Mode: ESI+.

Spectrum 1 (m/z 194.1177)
strong (>30%): 135.0441 [C8H7O2+ loss of C3H9N] 194.1176 [C11H16NO2+ (precursor)]
medium (5-30%): 58.0656 [C3H8N+ loss of C8H8O2]
weak (<5%): 107.0489 [C7H7O+ loss of C4H9NO]
Tentatively (4-carboxyphenyl)methyl-trimethylazanium, C[N+](C)(C)Cc1ccc(C(=O)O)cc1 (C11H16NO2, [M]+). Observed at 10.6 min.
Ranked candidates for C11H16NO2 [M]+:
- (4-carboxyphenyl)methyl-trimethylazanium, C[N+](C)(C)Cc1ccc(C(=O)O)cc1: 58%
- (3-carboxyphenyl)methyl-trimethylazanium, C[N+](C)(C)Cc1cccc(C(=O)O)c1: 6%
- not listed: 36%

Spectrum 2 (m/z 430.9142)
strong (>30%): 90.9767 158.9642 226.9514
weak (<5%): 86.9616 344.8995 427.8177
Probably not a sample metabolite as such: salt cluster ion, C6H6O12Na7+. Observed at 17.5 min.

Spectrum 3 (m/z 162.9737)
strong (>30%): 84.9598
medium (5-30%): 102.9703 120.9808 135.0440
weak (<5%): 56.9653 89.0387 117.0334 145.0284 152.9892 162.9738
Likely inorganic or metal-containing ion. Observed at 2.0 min.

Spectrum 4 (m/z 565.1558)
strong (>30%): 287.0551 [C15H11O6+]
medium (5-30%): 73.0287 [C3H5O2+] 283.0606 [C16H11O5+] 313.0714 [C17H13O6+] 337.0711 [C19H13O6+]
weak (<5%): 57.0339 361.0730 367.0822 379.0801 397.0941 415.1019 433.1104
[M+H]+ of C26H28O14; a weak lead is Kaempferol 3-xylosyl-(1->2)-rhamnoside, CC1OC(Oc2c(-c3ccc(O)cc3)oc3cc(O)cc(O)c3c2=O)C(OC2OCC(O)C(O)C2O)C(O)C1O or something close to it. Class: Flavonoids. Observed at 0.6 min.

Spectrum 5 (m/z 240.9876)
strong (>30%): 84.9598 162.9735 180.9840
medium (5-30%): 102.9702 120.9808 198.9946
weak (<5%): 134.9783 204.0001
Likely inorganic or metal-containing ion. A better scan would help confirm this. Observed at 1.5 min.

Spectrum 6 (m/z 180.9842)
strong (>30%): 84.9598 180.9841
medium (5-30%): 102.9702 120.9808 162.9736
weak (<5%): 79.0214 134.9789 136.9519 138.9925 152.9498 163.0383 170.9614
Likely inorganic or metal-containing ion. Observed at 1.0 min.

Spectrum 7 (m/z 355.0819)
strong (>30%): 153.0547 [C8H9O3+] 249.0546 [C16H9O3+ loss of C3H6O4] 277.0495 [C17H9O4+ loss of C2H6O3] 295.0602 [C17H11O5+ loss of C2H4O2]
medium (5-30%): 137.0232 [C7H5O3+] 201.0543 [C12H9O3+ loss of C7H6O4] 221.0597 [C15H9O2+ loss of C4H6O5] 225.0546 [C14H9O3+ loss of C5H6O4] 239.0697 [C15H11O3+ loss of C4H4O4] 253.0499 [C15H9O4+ loss of C4H6O3] 267.0660 [C16H11O4+ loss of C3H4O3] 323.0564 355.0814 [C19H15O7+ (precursor)]
weak (<5%): 99.8522 129.0149 147.0461 186.0319 196.1665 201.9647 278.0587
Best ion formula, uncertain: C19H15O7+. Observed at 3.6 min.

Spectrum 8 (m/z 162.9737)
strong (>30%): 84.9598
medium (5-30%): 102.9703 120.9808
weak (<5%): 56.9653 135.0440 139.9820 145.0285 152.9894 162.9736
Likely inorganic or metal-containing ion. Observed at 2.5 min.

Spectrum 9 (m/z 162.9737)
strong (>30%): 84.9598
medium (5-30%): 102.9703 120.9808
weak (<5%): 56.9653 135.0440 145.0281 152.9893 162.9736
Likely inorganic or metal-containing ion. Observed at 1.7 min.

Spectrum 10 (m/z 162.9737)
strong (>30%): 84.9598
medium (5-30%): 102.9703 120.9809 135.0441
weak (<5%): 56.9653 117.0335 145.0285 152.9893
Likely inorganic or metal-containing ion. Observed at 0.7 min.

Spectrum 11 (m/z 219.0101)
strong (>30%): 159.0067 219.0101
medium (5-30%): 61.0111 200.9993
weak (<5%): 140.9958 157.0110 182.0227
Candidate ion formulas, none certain: C6H8ClN4OS+ (score 0.38, explains 71%); C5H8N4O2PS+ (score 0.14, explains 79%). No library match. Observed at 0.8 min.

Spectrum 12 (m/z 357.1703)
strong (>30%): 163.0755 [C10H11O2+ loss of C11H14O3] 165.0911 [C10H13O2+ loss of C11H12O3] 191.1069 [C12H15O2+ loss of C9H10O3] 194.0939 [C11H14O3+•]
medium (5-30%): 107.0493 [C7H7O+] 133.0650 [C9H9O+] 138.0677 150.0676 [C9H10O2+•] 162.0675 [C10H10O2+•] 165.0553 [C9H9O3+ loss of C12H16O2] 193.0859 [C11H13O3+ loss of C10H12O2]
weak (<5%): 103.0545 [C8H7+] 105.0701 [C8H9+] 131.0500 135.0803 139.0750 159.0797 219.1021
Tentatively C=CCc1ccc(OC(C)C(=O)c2ccc(OC)c(OC)c2)c(OC)c1 (C21H24O5, [M+H]+). Class: Organooxygen compounds. Observed at 10.6 min.
Ranked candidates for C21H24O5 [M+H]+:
- C=CCc1ccc(OC(C)C(=O)c2ccc(OC)c(OC)c2)c(OC)c1: 56%
- not listed: 44%

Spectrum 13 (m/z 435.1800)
strong (>30%): 311.0550 [C17H11O6+ loss of C9H16]
medium (5-30%): 367.1171 [C21H19O6+ loss of C5H8] 435.1810 [C26H27O6+ (precursor)]
weak (<5%): 69.0702 [C5H9+]
Best ion formula, uncertain: C26H27O6+. Observed at 15.9 min.
Ranked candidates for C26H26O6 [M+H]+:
- COc1c(O)cc2oc3cc4occc4c(O)c3c(=O)c2c1CC=C(C)CCC=C(C)C: 20%
- not listed: 80%

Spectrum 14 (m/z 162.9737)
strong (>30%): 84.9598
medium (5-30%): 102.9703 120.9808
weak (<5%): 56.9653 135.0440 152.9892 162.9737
Likely inorganic or metal-containing ion. Observed at 1.2 min.

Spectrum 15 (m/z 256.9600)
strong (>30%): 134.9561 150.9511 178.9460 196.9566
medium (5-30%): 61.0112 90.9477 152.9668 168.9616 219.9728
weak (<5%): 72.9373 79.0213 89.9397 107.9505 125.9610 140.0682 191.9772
Likely inorganic or metal-containing ion. Observed at 0.8 min.

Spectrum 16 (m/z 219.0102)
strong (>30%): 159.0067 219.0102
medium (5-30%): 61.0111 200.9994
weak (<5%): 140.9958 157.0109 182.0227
Candidate ion formulas, none certain: C6H8ClN4OS+ (score 0.39, explains 74%). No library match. Observed at 1.1 min.

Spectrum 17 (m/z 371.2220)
strong (>30%): 123.0803 [C8H11O+] 371.2215 [C23H31O4+ (precursor)]
medium (5-30%): 215.1432 [C15H19O+ loss of C8H12O3] 232.9281 250.9384
weak (<5%): 130.9315 259.9706 290.8180
Best ion formula, uncertain: C23H31O4+. Observed at 0.7 min.

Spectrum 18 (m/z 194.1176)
strong (>30%): 135.0440 [C8H7O2+ loss of C3H9N] 194.1175 [C11H16NO2+ (precursor)]
medium (5-30%): 58.0656 [C3H8N+ loss of C8H8O2]
weak (<5%): 107.0490 [C7H7O+ loss of C4H9NO]
Tentatively (4-carboxyphenyl)methyl-trimethylazanium, C[N+](C)(C)Cc1ccc(C(=O)O)cc1 (C11H16NO2, [M]+). Observed at 13.5 min.
Ranked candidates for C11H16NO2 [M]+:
- (4-carboxyphenyl)methyl-trimethylazanium, C[N+](C)(C)Cc1ccc(C(=O)O)cc1: 58%
- (3-carboxyphenyl)methyl-trimethylazanium, C[N+](C)(C)Cc1cccc(C(=O)O)c1: 6%
- not listed: 36%

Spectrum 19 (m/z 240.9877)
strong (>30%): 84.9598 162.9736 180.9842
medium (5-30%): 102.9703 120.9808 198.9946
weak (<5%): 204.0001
Likely inorganic or metal-containing ion. A better scan would help confirm this. Observed at 0.8 min.

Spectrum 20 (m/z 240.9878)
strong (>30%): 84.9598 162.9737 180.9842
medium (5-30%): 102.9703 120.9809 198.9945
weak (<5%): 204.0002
Likely inorganic or metal-containing ion. A better scan would help confirm this. Observed at 1.3 min.

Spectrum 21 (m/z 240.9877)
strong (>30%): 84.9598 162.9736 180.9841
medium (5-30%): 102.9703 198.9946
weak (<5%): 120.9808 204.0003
Likely inorganic or metal-containing ion. A better scan would help confirm this. Observed at 1.0 min.

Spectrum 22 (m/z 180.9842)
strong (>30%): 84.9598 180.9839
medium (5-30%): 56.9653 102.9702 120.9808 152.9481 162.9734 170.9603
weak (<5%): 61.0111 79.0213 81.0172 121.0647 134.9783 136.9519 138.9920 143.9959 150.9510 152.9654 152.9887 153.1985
Likely inorganic or metal-containing ion. Observed at 0.8 min.

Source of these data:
Acquired on: Q Exactive
Preparation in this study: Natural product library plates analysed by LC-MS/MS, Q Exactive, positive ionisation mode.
Material: natural product library plate
Method: Q Exactive, positive mode
Study: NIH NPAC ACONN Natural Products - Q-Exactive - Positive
Keywords: Natural Products
MassIVE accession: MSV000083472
